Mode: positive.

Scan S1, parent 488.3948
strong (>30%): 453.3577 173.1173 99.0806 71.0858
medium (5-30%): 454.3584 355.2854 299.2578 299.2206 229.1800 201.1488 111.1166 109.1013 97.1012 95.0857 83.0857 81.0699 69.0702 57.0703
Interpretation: Ion formula probably C27H54NO6+. Elutes at 8.8 min.
Fragment ions: m/z 453.3577 C27H49O5+ (H2O + NH3 lost); m/z 355.2854 C21H39O4+; m/z 299.2578 C18H35O3+; m/z 299.2206 C17H31O4+; m/z 229.1800 C13H25O3+; m/z 201.1488 C11H21O3+; m/z 173.1173 C9H17O3+; m/z 111.1166 C8H15+; m/z 109.1013 C8H13+; m/z 99.0806 C6H11O+; m/z 97.1012 C7H13+; m/z 95.0857 C7H11+; m/z 83.0857 C6H11+; m/z 81.0699 C6H9+; m/z 71.0858 C5H11+; m/z 69.0702 C5H9+; m/z 57.0703 C4H9+

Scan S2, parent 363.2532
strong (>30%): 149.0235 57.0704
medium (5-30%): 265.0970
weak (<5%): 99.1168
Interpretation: [M+H]+ of C22H34O4; a weak lead is Diheptyl phthalate, CCCCCCCOC(=O)c1ccccc1C(=O)OCCCCCCC or something close to it. Likely class: Benzene and substituted derivatives. Elutes at 9.0 min.
Fragment ions: m/z 149.0235 C8H5O3+; m/z 57.0704 C4H9+
Chance of each structure for C22H34O4 [M+H]+: Diisoheptyl phthalate, CC(C)CCCCOC(=O)c1ccccc1C(=O)OCCCCC(C)C, p=30%; Diheptyl phthalate, CCCCCCCOC(=O)c1ccccc1C(=O)OCCCCCCC, p=13%; bis(4,4-dimethylpentyl) benzene-1,2-dicarboxylate, CC(C)(C)CCCOC(=O)c1ccccc1C(=O)OCCCC(C)(C)C, p=8%; bis(2-ethylpentyl) benzene-1,2-dicarboxylate, CCCC(CC)COC(=O)c1ccccc1C(=O)OCC(CC)CCC, p=5%; bis(4-methylhexyl) benzene-1,2-dicarboxylate, CCC(C)CCCOC(=O)c1ccccc1C(=O)OCCCC(C)CC, p=5%; other, p=39%

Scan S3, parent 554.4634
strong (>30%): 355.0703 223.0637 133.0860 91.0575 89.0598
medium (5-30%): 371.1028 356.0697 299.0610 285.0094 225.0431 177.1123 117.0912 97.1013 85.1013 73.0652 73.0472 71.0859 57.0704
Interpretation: Ion C29H64NO8+, likely [M+NH4]+ of C29H60O8; structure open. Likely class: Organooxygen compounds. Elutes at 8.8 min.
Fragment ions: m/z 117.0912 C6H13O2+; m/z 97.1013 C7H13+; m/z 85.1013 C6H13+; m/z 73.0652 C4H9O+; m/z 71.0859 C5H11+; m/z 57.0704 C4H9+
Chance of each structure for C29H60O8 [M+NH4]+: CCCCCCCCCCCCCCCOCCOCCOCCOCCOCCOCCOCCO, p=44%; other, p=56%

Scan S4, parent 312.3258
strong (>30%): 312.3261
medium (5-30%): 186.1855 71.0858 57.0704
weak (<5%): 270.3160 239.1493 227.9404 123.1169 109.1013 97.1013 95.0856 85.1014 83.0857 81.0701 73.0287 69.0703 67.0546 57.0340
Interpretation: Ion C20H42NO+, likely [M+H]+ of C20H41NO; structure open. Elutes at 8.9 min.
Fragment ions: m/z 312.3261 C20H42NO+ (precursor); m/z 270.3160 C18H40N+ (C2H2O lost); m/z 186.1855 C11H24NO+; m/z 123.1169 C9H15+; m/z 109.1013 C8H13+; m/z 97.1013 C7H13+; m/z 95.0856 C7H11+; m/z 85.1014 C6H13+; m/z 83.0857 C6H11+; m/z 81.0701 C6H9+; m/z 71.0858 C5H11+; m/z 69.0703 C5H9+; m/z 67.0546 C5H7+; m/z 57.0704 C4H9+; m/z 57.0340 C3H5O+

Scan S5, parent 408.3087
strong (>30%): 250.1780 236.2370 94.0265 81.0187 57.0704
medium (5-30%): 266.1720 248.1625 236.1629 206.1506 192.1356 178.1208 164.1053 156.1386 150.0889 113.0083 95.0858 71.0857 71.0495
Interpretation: Ion formula probably C22H43NNaO4+. Elutes at 8.8 min.
Fragment ions: m/z 266.1720 C13H25NNaO3+; m/z 250.1780 C13H25NNaO2+; m/z 248.1625 C13H23NNaO2+; m/z 236.2370 C16H30N+; m/z 236.1629 C12H23NNaO2+; m/z 192.1356 C10H19NNaO+; m/z 178.1208 C9H17NNaO+; m/z 164.1053 C8H15NNaO+; m/z 156.1386 C9H18NO+; m/z 150.0889 C7H13NNaO+; m/z 95.0858 C7H11+; m/z 94.0265 C3H5NNaO+; m/z 81.0187 CH5O4+; m/z 71.0857 C5H11+; m/z 71.0495 C4H7O+; m/z 57.0704 C4H9+

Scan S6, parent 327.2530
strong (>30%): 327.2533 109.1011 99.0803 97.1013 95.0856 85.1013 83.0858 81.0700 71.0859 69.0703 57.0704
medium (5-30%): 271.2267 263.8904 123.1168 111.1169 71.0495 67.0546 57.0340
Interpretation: Ion formula probably C19H35O4+. Elutes at 8.8 min.
Fragment ions: m/z 327.2533 C19H35O4+ (precursor); m/z 271.2267 C16H31O3+ (C3H4O lost); m/z 123.1168 C9H15+; m/z 111.1169 C8H15+; m/z 109.1011 C8H13+; m/z 99.0803 C6H11O+; m/z 97.1013 C7H13+; m/z 95.0856 C7H11+; m/z 85.1013 C6H13+; m/z 83.0858 C6H11+; m/z 81.0700 C6H9+; m/z 71.0859 C5H11+; m/z 71.0495 C4H7O+; m/z 69.0703 C5H9+; m/z 67.0546 C5H7+; m/z 57.0704 C4H9+; m/z 57.0340 C3H5O+

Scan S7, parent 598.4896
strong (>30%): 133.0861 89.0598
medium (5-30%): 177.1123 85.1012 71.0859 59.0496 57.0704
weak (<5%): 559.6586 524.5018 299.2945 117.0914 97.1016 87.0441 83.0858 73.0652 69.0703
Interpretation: [M+NH4]+ of C31H64O9; a weak lead is CCCCCCCCCCCCCCCOCCOCCOCCOCCOCCOCCOCCOCCO or something close to it. Likely class: Organooxygen compounds. Elutes at 8.8 min.
Fragment ions: m/z 87.0441 C4H7O2+; m/z 85.1012 C6H13+; m/z 71.0859 C5H11+; m/z 59.0496 C3H7O+; m/z 57.0704 C4H9+
Chance of each structure for C31H64O9 [M+NH4]+: CCCCCCCCCCCCCCCOCCOCCOCCOCCOCCOCCOCCOCCO, p=64%; other, p=36%

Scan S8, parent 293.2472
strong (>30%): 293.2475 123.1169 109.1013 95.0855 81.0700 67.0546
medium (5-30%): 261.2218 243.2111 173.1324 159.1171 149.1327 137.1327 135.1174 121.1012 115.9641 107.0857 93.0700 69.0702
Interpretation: A weak lead: FA 18:3 methyl ester, C19H32O2, [M+H]+. Elutes at 8.9 min.
Fragment ions: m/z 293.2475 C19H33O2+ (precursor); m/z 261.2218 C18H29O+ (CH4O lost); m/z 243.2111 C18H27+ (CH6O2 lost); m/z 159.1171 C12H15+; m/z 149.1327 C11H17+; m/z 137.1327 C10H17+; m/z 135.1174 C10H15+; m/z 123.1169 C9H15+; m/z 121.1012 C9H13+; m/z 109.1013 C8H13+; m/z 107.0857 C8H11+; m/z 95.0855 C7H11+; m/z 93.0700 C7H9+; m/z 81.0700 C6H9+; m/z 69.0702 C5H9+; m/z 67.0546 C5H7+

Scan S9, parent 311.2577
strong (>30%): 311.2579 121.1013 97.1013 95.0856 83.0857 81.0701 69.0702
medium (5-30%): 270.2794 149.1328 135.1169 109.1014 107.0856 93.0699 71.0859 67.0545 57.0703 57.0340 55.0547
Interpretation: Ion C19H35O3+, likely [M+H-H2O]+ of C19H36O4; structure open. Elutes at 8.9 min.
Fragment ions: m/z 311.2579 C19H35O3+ (precursor); m/z 149.1328 C11H17+; m/z 135.1169 C10H15+; m/z 121.1013 C9H13+; m/z 109.1014 C8H13+; m/z 107.0856 C8H11+; m/z 97.1013 C7H13+; m/z 95.0856 C7H11+; m/z 93.0699 C7H9+; m/z 83.0857 C6H11+; m/z 81.0701 C6H9+; m/z 71.0859 C5H11+; m/z 69.0702 C5H9+; m/z 67.0545 C5H7+; m/z 57.0703 C4H9+; m/z 57.0340 C3H5O+; m/z 55.0547 C4H7+

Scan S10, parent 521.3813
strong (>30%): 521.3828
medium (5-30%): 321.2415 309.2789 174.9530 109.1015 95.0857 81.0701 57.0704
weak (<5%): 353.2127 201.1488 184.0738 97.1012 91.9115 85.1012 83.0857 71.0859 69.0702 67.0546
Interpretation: By mass alone: 109.1015 C8H13+, 97.1012 C7H13+, 95.0857 C7H11+, 85.1012 C6H13+, 83.0857 C6H11+, 81.0701 C6H9+, 71.0859 C5H11+, 69.0702 C5H9+, 67.0546 C5H7+, 57.0704 C4H9+. Candidate ion formulas, none certain: C29H54NaO6+ 0.09. Elutes at 8.8 min.

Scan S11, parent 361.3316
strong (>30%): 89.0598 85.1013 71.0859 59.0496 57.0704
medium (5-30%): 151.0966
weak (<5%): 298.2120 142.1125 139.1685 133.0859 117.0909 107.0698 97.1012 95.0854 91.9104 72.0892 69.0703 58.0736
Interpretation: [M+H]+ of C21H44O4; a weak lead is 1-[1-(1-dodecoxypropan-2-yloxy)propan-2-yloxy]propan-2-ol, CCCCCCCCCCCCOCC(C)OCC(C)OCC(C)O or something close to it. Likely class: Organooxygen compounds. Elutes at 8.9 min.
Fragment ions: m/z 151.0966 C6H15O4+; m/z 117.0909 C6H13O2+; m/z 95.0854 C7H11+; m/z 85.1013 C6H13+; m/z 71.0859 C5H11+; m/z 59.0496 C3H7O+; m/z 57.0704 C4H9+
Chance of each structure for C21H44O4 [M+H]+: 1-[1-(1-dodecoxypropan-2-yloxy)propan-2-yloxy]propan-2-ol, CCCCCCCCCCCCOCC(C)OCC(C)OCC(C)O, p=51%; 2-[2-(2-dodecoxypropoxy)propoxy]propan-1-ol, CCCCCCCCCCCCOC(C)COC(C)COC(C)CO, p=8%; other, p=41%

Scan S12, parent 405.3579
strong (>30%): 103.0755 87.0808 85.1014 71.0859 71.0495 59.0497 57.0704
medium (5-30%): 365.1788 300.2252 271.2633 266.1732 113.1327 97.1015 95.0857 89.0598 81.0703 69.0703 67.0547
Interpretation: Ion C23H49O5+, likely [M+H]+ of C23H48O5; structure open. Elutes at 8.8 min.
Fragment ions: m/z 271.2633 C17H35O2+; m/z 113.1327 C8H17+; m/z 103.0755 C5H11O2+; m/z 97.1015 C7H13+; m/z 95.0857 C7H11+; m/z 87.0808 C5H11O+; m/z 85.1014 C6H13+; m/z 81.0703 C6H9+; m/z 71.0859 C5H11+; m/z 71.0495 C4H7O+; m/z 69.0703 C5H9+; m/z 67.0547 C5H7+; m/z 59.0497 C3H7O+; m/z 57.0704 C4H9+

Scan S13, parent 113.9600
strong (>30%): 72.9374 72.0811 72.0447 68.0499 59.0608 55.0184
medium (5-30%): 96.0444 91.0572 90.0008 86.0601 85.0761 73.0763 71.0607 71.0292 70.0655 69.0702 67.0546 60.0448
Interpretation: No annotation. Elutes at 8.9 min.

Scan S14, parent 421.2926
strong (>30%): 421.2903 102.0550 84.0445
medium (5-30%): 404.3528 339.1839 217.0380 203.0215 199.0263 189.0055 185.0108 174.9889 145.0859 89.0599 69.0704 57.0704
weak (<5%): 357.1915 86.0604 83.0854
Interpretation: By mass alone: 145.0859 C7H13O3+, 102.0550 C4H8NO2+, 89.0599 C4H9O2+, 86.0604 C4H8NO+, 84.0445 C4H6NO+, 83.0854 C6H11+, 69.0704 C5H9+, 57.0704 C4H9+. Elutes at 8.9 min.

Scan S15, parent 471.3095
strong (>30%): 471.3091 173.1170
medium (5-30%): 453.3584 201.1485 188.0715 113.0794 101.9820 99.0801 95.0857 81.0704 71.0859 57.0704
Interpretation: By mass alone: 95.0857 C7H11+, 81.0704 C6H9+, 71.0859 C5H11+, 57.0704 C4H9+. Elutes at 8.9 min.

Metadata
Source: Escherichia coli
Acquired on: Q Exactive
Preparation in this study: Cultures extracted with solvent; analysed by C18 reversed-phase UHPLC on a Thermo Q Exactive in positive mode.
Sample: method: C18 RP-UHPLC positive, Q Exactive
Title: cheese cultures - Jan 2018
MassIVE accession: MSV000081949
